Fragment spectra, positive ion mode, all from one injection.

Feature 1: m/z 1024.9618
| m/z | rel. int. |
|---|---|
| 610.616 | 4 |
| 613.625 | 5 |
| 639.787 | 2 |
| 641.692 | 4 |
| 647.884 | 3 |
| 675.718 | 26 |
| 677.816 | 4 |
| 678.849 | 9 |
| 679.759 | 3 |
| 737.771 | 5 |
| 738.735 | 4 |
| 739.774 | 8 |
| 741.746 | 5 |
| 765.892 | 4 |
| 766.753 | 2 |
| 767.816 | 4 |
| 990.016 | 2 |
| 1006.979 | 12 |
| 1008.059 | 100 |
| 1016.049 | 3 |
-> Best ion formula, uncertain: C67H126NO5+. Another ion of the same compound would help confirm this. Much of the strong signal is not assigned to this ion. It comes off at 73.9 min.

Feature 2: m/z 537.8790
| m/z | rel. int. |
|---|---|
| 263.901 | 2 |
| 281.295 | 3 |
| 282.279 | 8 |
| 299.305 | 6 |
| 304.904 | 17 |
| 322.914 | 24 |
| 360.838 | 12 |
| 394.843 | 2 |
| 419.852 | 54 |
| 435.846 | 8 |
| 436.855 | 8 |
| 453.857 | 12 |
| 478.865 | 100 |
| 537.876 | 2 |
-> Likely inorganic or metal-containing ion. It comes off at 74.0 min.

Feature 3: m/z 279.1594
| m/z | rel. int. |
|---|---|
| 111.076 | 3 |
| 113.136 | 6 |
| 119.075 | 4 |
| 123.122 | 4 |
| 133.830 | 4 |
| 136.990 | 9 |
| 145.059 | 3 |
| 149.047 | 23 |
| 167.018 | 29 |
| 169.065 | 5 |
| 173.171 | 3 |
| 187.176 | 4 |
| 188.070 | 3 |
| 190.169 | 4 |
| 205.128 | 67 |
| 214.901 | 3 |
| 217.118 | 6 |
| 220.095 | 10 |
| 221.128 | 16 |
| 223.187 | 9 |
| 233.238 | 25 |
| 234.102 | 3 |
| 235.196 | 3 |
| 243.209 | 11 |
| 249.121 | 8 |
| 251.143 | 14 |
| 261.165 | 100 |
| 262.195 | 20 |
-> The ion is C16H23O4+. This scan alone may not settle the call. Much of the strong signal is not assigned to this ion. It comes off at 74.4 min.

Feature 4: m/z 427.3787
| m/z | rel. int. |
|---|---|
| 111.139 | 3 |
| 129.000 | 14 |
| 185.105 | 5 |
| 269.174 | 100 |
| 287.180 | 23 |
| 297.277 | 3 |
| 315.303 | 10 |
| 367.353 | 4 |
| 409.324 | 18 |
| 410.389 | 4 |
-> The ion is C26H51O4+. This scan alone may not settle the call. Much of the strong signal is not assigned to this ion. It comes off at 74.8 min.

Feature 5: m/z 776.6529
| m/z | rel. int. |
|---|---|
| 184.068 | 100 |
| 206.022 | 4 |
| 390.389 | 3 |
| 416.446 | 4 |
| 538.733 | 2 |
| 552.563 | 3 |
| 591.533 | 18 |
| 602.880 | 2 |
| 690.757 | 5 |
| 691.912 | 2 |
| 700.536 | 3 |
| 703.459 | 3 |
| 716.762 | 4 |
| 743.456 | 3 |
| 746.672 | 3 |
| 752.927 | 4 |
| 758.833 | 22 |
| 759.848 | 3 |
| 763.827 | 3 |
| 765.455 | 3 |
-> Best ion formula, uncertain: C44H91NO7P+. It comes off at 75.5 min.

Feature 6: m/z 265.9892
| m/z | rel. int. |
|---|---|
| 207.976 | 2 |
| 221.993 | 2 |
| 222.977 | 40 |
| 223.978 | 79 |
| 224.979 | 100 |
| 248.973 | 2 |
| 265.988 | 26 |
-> Likely inorganic or metal-containing ion. It comes off at 75.6 min.

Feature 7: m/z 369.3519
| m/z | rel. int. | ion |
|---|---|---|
| 95.086 | 12 | C7H11+ |
| 97.101 | 5 | C7H13+ |
| 106.086 | 5 |  |
| 109.101 | 17 | C8H13+ |
| 111.117 | 5 | C8H15+ |
| 121.101 | 8 | C9H13+ |
| 123.117 | 10 | C9H15+ |
| 133.101 | 5 | C10H13+ |
| 135.117 | 20 | C10H15+ |
| 147.117 | 25 | C11H15+ |
| 149.044 | 6 |  |
| 149.132 | 12 | C11H17+ |
| 161.132 | 24 | C12H17+ |
| 163.147 | 5 | C12H19+ |
| 175.148 | 10 | C13H19+ |
| 189.163 | 8 | C14H21+ |
| 201.164 | 5 | C15H21+ |
| 203.179 | 9 | C15H23+ |
| 215.179 | 7 | C16H23+ |
| 229.194 | 7 | C17H25+ |
| 243.211 | 9 | C18H27+ |
| 257.225 | 7 | C19H29+ |
| 259.242 | 10 | C19H31+ |
| 273.257 | 5 | C20H33+ |
| 287.273 | 6 | C21H35+ |
| 327.078 | 94 |  |
| 328.081 | 6 |  |
| 369.352 | 100 | C27H45+ precursor |
-> The ion is C27H45+. It comes off at 76.5 min.

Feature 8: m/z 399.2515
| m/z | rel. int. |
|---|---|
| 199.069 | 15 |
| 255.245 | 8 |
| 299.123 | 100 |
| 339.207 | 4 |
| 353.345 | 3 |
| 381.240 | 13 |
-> The ion is C18H40O7P+. This scan alone may not settle the call. It comes off at 77.5 min.

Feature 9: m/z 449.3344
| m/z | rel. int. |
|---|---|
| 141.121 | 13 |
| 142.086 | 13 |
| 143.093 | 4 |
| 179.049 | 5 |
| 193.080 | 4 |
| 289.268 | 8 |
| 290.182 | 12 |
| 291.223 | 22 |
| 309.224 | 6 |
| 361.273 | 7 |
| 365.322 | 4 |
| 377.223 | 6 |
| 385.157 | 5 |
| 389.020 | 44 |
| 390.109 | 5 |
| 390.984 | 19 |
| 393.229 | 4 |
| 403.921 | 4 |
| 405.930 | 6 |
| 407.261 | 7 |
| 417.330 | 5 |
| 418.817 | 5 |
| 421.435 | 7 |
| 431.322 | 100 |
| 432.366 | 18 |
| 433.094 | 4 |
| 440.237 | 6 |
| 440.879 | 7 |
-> Precursor loses H2O to 431.322. Fragments with one fitting formula: 142.086 C7H12NO2+. No formula scored well. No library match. It comes off at 78.3 min.

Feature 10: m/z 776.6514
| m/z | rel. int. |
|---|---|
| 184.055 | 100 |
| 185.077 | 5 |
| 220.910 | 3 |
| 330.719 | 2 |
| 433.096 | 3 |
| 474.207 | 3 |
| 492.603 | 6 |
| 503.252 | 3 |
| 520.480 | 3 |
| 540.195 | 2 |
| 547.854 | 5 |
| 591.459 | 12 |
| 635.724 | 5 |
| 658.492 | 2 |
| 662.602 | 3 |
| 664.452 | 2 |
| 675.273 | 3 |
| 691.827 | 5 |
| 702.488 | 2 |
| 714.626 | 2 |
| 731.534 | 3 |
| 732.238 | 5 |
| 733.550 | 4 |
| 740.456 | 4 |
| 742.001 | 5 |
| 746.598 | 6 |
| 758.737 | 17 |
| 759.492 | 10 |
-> Best ion formula, uncertain: C44H91NO7P+. Much of the strong signal is not assigned to this ion. It comes off at 82.1 min.

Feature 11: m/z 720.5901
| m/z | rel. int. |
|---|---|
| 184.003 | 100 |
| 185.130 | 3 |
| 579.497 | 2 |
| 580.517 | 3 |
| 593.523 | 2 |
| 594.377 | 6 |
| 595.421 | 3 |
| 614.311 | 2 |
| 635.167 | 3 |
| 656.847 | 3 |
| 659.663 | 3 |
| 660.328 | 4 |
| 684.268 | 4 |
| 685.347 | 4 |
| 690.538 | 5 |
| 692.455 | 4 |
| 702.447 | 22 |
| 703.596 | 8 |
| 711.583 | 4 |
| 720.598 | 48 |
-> Best ion formula, uncertain: C40H83NO7P+. It comes off at 82.3 min.

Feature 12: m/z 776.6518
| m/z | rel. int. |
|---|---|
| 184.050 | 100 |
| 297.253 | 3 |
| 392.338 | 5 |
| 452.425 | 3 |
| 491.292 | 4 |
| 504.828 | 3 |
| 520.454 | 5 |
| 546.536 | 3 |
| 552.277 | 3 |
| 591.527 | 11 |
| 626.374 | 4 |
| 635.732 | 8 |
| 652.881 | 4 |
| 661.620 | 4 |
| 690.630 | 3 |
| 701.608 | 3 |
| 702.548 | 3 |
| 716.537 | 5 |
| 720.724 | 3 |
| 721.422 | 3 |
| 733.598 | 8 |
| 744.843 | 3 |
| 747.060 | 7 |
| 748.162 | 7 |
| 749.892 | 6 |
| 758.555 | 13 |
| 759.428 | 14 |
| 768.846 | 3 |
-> Best ion formula, uncertain: C44H91NO7P+. It comes off at 83.1 min.

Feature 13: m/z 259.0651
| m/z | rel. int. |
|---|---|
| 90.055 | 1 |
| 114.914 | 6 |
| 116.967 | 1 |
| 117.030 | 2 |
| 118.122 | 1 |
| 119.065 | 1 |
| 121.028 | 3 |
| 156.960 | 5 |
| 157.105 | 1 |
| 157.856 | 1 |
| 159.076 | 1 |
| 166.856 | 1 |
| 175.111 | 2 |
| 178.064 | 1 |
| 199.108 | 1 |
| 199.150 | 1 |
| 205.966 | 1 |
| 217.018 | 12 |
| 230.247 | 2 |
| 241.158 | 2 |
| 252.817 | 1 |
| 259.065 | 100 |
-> Precursor loses C3H6 to 217.018. Fragments with one fitting formula: 159.076 C6H11N2O3+. No formula scored well. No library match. It comes off at 83.9 min.

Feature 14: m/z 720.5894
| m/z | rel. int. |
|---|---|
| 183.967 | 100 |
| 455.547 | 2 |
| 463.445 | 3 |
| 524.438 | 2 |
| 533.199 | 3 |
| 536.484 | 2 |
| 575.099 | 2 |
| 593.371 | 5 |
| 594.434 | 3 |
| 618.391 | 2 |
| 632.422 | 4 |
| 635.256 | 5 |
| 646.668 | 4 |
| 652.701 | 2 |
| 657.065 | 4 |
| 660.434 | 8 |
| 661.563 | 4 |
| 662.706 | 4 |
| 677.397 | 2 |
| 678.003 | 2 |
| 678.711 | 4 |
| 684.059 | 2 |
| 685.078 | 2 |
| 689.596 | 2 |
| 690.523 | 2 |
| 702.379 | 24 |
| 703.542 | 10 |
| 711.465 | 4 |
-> Best ion formula, uncertain: C40H83NO7P+. Much of the strong signal is not assigned to this ion. It comes off at 85.2 min.

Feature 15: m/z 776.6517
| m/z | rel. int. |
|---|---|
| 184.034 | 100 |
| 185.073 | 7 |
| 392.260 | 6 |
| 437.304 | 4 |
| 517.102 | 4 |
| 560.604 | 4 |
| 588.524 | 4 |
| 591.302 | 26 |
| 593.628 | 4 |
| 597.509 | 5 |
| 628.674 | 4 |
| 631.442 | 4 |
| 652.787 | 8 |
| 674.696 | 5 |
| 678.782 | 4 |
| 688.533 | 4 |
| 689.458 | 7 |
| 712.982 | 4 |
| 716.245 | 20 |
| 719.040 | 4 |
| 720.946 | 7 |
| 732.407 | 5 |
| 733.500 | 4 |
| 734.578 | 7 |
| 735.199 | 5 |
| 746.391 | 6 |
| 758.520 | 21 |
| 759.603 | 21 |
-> Best ion formula, uncertain: C44H91NO7P+. This scan alone may not settle the call. Much of the strong signal is not assigned to this ion. It comes off at 88.3 min.

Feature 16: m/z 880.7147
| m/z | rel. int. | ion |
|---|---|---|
| 183.997 | 5 |  |
| 675.741 | 3 |  |
| 821.703 | 100 | C50H96NO5P+• |
| 822.437 | 5 |  |
| 863.118 | 2 |  |
-> Tentatively the lipid PC 44:2 (C52H100NO8P, [M+H-H2O]+). It comes off at 88.4 min.

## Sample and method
Sample origin: Homo sapiens
Instrument: LTQ Orbitrap Velos
Treatment: pandemic H1N1 influenza virus (Cal04)
Material: cultured lung cells, lipid extract
Time: 7 h
Method: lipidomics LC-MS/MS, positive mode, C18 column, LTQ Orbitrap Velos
Strain: Calu-3
Extract: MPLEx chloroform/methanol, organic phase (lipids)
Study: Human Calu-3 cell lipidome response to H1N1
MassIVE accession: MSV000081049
